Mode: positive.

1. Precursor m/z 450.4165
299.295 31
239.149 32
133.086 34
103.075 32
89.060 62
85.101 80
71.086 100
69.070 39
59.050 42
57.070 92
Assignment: Likely formula C25H52O5 ([M+NH4]+, ion C25H56NO5+). Estimated probability 0.89. Observed at 7.2 min.
Chance of each structure for C25H52O5 [M+NH4]+: CCCCCCCCCCCCCOCC(C)OCC(C)OCC(C)OCC(C)O (in silico): 0.19; not listed: 0.81
Fragment ions: 57.070 C4H9+; 59.050 C3H7O+; 69.070 C5H9+; 71.086 C5H11+; 85.101 C6H13+; 103.075 C5H11O2+

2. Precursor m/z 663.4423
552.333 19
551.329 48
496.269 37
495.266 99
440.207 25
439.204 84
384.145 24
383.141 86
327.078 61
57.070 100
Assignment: By mass alone: 57.070 C4H9+. No formula scored well. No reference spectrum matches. Observed at 7.8 min.

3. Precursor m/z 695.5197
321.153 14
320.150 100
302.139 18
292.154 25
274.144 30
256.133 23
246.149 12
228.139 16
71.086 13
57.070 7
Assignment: By mass alone: 71.086 C5H11+, 57.070 C4H9+. No formula scored well. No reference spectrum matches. Observed at 7.6 min.

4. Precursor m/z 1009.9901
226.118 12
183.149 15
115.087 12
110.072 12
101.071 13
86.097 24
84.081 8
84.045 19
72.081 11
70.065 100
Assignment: By mass alone: 115.087 C5H11N2O+, 110.072 C5H8N3+, 101.071 C4H9N2O+, 86.097 C5H12N+, 84.081 C5H10N+, 84.045 C4H6NO+, 72.081 C4H10N+, 70.065 C4H8N+. Often a marker: 86.097 (leucine or isoleucine immonium), 84.045 (glutamate or glutamine fragment), 70.065 (proline immonium); isomers are possible. No formula scored well. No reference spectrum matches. Observed at 4.0 min.

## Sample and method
Source: Homo sapiens
Acquired on: Q Exactive
Material: human milk
